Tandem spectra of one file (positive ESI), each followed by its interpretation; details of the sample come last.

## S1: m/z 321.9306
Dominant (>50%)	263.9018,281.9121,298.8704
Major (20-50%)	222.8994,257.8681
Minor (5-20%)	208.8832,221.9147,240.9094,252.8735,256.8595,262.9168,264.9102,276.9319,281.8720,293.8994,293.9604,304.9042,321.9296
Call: Likely inorganic or metal-containing ion. Estimated probability 0.80. Retention 21 s.

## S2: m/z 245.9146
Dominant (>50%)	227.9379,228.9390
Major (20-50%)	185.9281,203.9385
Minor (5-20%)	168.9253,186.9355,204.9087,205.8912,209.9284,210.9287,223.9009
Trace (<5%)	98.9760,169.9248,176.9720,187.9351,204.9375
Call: Likely inorganic or metal-containing ion. Estimated probability 0.80. Retention 22 s.

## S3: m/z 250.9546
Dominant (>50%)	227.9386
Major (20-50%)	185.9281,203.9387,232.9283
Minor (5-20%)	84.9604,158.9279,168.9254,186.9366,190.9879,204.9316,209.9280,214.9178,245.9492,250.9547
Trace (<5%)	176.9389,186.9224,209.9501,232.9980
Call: Likely inorganic or metal-containing ion. Estimated probability 0.80. Retention 22 s.

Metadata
Source: Escherichia coli
Instrument: Q Exactive
Strain: Nissle
Method: with iron addition
Treatment: domoic acid
Material: culture extract
Data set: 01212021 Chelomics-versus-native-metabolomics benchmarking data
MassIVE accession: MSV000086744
